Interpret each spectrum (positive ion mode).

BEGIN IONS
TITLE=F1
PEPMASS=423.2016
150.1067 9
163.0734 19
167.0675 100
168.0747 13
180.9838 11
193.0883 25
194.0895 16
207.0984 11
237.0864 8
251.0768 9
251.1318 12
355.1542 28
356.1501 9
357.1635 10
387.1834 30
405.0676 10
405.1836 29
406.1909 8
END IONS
Tentative composition C22H31O8+. Another ion of the same compound would help confirm this. Much of the strong signal is not assigned to this ion. Elutes at 3.0 min.

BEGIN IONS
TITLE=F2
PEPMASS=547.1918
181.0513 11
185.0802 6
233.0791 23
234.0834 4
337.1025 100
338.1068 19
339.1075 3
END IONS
Candidate ion formulas, none certain: C26H31N2O11+ 0.08. Elutes at 3.3 min.

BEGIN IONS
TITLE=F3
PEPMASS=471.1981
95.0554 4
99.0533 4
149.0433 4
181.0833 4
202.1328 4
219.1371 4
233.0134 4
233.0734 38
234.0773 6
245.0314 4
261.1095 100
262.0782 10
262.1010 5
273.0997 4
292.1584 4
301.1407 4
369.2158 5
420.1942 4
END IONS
Likely formula C24H32O8 ([M+Na]+, ion C24H32NaO8+). This scan alone may not settle the call. Elutes at 4.0 min.
Peak formulas, by exact mass: m/z 245.0314 C9H9O8+ | m/z 181.0833 C8H14NaO3+ | m/z 149.0433 C5H9O5+

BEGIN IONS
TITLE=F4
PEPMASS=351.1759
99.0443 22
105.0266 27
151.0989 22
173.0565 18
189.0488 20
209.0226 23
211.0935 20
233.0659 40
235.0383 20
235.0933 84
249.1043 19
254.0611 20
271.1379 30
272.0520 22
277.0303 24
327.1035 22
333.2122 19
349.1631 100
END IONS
Tentative composition C17H28NaO6+. This spectrum alone may not be enough to confirm it. Elutes at 3.4 min.

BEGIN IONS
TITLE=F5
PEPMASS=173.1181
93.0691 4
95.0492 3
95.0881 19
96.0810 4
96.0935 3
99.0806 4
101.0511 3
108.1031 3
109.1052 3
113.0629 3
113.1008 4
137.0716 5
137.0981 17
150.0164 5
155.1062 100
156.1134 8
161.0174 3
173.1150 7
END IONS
Likely formula C9H16O3 ([M+H]+, ion C9H17O3+). This scan alone may not settle the call. Elutes at 3.7 min.
Ranked candidates for C9H16O3 [M+H]+: Hexacyclonate, O=C(O)CC1(CO)CCCCC1: 0.20 | 6-(2-hydroxybutyl)oxan-2-one, CCC(O)CC1CCCC(=O)O1: 0.07 | FA 9:1+1O, O=CCCCCCCCC(=O)O: 0.07 | 8-oxo-nonanoic acid, CC(=O)CCCCCCC(=O)O: 0.06 | other: 0.60
Peak formulas, by exact mass: m/z 155.1062 C9H15O2+

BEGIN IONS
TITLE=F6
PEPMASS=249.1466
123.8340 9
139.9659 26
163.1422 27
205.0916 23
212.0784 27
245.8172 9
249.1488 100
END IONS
Tentative composition C15H21O3+. This scan alone may not settle the call. Elutes at 3.6 min.

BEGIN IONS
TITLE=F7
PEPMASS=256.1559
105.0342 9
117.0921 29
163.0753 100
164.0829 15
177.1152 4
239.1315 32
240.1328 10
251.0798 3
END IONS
Likely formula C13H18O4 ([M+NH4]+, ion C13H22NO4+). Class: Benzene and substituted derivatives. This scan alone may not settle the call. Elutes at 4.1 min.
Peak formulas, by exact mass: m/z 163.0753 C10H11O2+ | m/z 117.0921 C6H13O2+ | m/z 105.0342 C7H5O+

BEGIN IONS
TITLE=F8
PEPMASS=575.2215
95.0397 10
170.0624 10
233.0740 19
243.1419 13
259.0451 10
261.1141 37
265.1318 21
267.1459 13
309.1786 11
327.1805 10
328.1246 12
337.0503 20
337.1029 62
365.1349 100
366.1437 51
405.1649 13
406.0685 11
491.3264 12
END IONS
Likely formula C31H36O9 ([M+Na]+, ion C31H36NaO9+). This scan alone may not settle the call. Elutes at 2.9 min.
Peak formulas, by exact mass: m/z 405.1649 C23H26NaO5+ | m/z 337.1029 C18H18NaO5+ | m/z 337.0503 C13H14NaO9+ | m/z 267.1459 C11H23O7+ | m/z 261.1141 C15H17O4+

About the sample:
Sample origin: Homo sapiens
Mass spectrometer: maXis
Method: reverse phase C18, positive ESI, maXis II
Clinical group: deceased
Extract: 80% methanol
Treatment: decomposition of donor body outdoors
Material: skin swab
Project: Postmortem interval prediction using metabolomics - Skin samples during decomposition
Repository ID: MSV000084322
